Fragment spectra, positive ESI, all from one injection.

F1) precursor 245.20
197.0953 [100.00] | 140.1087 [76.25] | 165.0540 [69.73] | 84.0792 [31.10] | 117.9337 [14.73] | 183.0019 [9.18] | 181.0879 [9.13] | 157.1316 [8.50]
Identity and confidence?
Reads as inorganic or metal-containing ion. A better scan would help confirm this. (p = 0.78). tR 225 s.

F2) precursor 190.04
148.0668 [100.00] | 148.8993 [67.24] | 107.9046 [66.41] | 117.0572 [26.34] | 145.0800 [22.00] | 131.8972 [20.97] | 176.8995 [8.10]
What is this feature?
Reads as inorganic or metal-containing ion. A better scan would help confirm this. (p = 0.78). tR 226 s.

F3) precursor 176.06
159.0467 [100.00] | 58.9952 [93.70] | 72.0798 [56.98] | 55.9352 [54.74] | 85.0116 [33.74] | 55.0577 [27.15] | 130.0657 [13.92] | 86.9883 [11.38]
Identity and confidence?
Reads as inorganic or metal-containing ion. A better scan would help confirm this. (p = 0.78). tR 226 s.

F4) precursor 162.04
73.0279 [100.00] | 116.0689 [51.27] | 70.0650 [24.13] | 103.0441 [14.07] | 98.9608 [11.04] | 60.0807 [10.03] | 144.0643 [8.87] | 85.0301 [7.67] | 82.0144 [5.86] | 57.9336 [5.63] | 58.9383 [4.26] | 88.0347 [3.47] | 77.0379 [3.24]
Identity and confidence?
Unknown. tR 226 s.

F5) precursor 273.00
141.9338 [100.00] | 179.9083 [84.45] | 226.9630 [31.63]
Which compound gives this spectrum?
Reads as inorganic or metal-containing ion. A better scan would help confirm this. (p = 0.78). tR 225 s.

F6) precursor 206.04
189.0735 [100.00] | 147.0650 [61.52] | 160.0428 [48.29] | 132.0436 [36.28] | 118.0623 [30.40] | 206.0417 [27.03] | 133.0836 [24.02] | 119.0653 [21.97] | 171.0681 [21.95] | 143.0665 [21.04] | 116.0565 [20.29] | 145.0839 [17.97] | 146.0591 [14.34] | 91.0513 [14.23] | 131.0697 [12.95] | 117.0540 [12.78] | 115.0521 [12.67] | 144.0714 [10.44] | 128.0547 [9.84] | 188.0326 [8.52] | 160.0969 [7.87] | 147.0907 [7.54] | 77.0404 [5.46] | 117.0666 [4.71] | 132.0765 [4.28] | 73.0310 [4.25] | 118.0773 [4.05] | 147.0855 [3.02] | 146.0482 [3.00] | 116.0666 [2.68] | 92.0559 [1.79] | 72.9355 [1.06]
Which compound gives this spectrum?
Unknown. tR 226 s.

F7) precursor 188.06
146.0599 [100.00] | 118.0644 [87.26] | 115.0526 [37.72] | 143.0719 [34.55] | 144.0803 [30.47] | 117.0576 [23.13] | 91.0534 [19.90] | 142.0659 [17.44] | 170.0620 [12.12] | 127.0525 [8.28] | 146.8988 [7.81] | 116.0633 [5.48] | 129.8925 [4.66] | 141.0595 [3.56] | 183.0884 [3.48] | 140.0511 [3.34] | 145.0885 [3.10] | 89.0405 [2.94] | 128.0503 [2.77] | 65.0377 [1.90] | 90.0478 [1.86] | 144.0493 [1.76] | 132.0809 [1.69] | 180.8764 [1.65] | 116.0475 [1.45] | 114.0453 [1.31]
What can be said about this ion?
Reads as inorganic or metal-containing ion. A better scan would help confirm this. (p = 0.78). tR 226 s.

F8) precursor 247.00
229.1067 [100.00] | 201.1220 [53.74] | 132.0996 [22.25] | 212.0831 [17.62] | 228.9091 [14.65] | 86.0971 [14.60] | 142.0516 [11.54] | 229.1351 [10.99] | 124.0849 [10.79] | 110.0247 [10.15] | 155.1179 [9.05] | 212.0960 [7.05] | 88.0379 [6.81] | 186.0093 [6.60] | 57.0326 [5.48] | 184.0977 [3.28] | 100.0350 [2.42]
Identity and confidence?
Reads as inorganic or metal-containing ion. A better scan would help confirm this. (p = 0.78). tR 225 s.

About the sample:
Sample origin: Mus musculus
Acquired on: ABI Sciex 5600 TripleTOF
Genotype: wild type
Material: serum
Treatment: none (chow diet)
Run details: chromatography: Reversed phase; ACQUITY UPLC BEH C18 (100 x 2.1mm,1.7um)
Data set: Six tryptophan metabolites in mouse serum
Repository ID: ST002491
